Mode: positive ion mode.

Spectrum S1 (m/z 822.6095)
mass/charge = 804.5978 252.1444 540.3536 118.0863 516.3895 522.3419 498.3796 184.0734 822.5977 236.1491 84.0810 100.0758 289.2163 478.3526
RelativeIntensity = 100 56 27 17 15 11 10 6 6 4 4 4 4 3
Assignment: Precursor loses H2O to 804.5978. Small ions: 118.0863 C5H12NO2+. Formula: undetermined. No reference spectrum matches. tR 9.3 min.

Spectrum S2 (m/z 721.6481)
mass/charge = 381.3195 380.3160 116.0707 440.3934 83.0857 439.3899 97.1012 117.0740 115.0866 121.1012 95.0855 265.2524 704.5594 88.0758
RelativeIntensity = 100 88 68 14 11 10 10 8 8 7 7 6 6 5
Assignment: Small ions: 121.1012 C9H13+, 116.0707 C5H10NO2+, 115.0866 C5H11N2O+, 97.1012 C7H13+, 95.0855 C7H11+, 88.0758 C4H10NO+, 83.0857 C6H11+. Formula: undetermined. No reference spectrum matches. tR 9.3 min.

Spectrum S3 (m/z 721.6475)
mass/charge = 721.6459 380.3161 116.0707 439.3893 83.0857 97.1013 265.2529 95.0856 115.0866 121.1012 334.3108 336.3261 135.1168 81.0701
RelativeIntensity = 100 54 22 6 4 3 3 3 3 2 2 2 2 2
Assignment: Small ions: 116.0707 C5H10NO2+, 97.1013 C7H13+, 83.0857 C6H11+. Candidate ion formulas, none certain: C44H85N2O5+, score 0.21. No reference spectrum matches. tR 9.3 min.

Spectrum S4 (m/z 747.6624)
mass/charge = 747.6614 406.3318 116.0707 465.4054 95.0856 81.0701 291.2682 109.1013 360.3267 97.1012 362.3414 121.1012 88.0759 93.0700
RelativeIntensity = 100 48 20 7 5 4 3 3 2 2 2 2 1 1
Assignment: Small ions: 116.0707 C5H10NO2+, 109.1013 C8H13+, 95.0856 C7H11+, 81.0701 C6H9+. Candidate ion formulas, none certain: C46H87N2O5+, score 0.36. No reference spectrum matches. tR 9.3 min.

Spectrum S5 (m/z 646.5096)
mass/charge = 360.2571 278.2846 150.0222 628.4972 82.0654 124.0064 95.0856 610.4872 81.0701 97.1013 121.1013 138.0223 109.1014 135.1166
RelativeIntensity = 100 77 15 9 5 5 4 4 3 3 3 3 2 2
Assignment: Ion C36H72NO6S+, likely [M+H]+ of C36H71NO6S; structure open. Likely class: Fatty Acyls. Confidence 0.89. tR 9.3 min.
Peak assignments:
- 82.0654: C5H8N+
- 124.0064: C2H6NO3S+
- 150.0222: C4H8NO3S+
- 278.2846: C19H36N+
- 360.2571: C19H38NO3S+
- 628.4972: C36H70NO5S+
Candidates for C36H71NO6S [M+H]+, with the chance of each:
- CCCCCCCCCCCCCCC=CC(O)C(CS(=O)(=O)O)NC(=O)C(O)CCCCCCCCCCCCCCC (0.17)
- CC(C)CCCCCCCCCCCC=CC(O)C(CS(=O)(=O)O)NC(=O)CC(O)CCCCCCCCCCCC(C)C (in silico) (0.16)
- something else (0.67)

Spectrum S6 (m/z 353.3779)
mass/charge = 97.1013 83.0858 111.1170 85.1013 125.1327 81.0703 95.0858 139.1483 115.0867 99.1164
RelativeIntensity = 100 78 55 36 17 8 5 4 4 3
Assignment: Ion C24H49O+, likely [M+H]+ of C24H48O; structure open. Confidence 0.85. tR 9.3 min.
Peak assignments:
- 81.0703: C6H9+
- 83.0858: C6H11+
- 85.1013: C6H13+
- 95.0858: C7H11+
- 97.1013: C7H13+
- 111.1170: C8H15+
- 125.1327: C9H17+

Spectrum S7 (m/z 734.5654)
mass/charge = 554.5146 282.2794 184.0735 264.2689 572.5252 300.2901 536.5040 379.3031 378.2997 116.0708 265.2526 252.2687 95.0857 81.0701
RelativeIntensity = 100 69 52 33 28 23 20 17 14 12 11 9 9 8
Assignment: Small ions: 116.0708 C5H10NO2+, 95.0857 C7H11+, 81.0701 C6H9+. Formula: undetermined. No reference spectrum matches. tR 9.3 min.

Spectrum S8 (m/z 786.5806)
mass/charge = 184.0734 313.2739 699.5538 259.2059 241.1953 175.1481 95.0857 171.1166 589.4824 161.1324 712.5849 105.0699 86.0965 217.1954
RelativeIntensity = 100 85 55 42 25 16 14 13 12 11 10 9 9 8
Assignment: Small ions: 171.1166 C13H15+, 161.1324 C12H17+, 105.0699 C8H9+, 95.0857 C7H11+, 86.0965 C5H12N+. Formula: undetermined. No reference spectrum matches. tR 9.3 min.

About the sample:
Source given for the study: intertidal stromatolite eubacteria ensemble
MS platform: Q Exactive
Preparation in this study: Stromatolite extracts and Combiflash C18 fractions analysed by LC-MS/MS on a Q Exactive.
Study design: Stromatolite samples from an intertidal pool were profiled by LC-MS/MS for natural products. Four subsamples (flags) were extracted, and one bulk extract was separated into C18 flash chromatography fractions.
Run details: flag: 7; material: stromatolite; setting: intertidal pool
Data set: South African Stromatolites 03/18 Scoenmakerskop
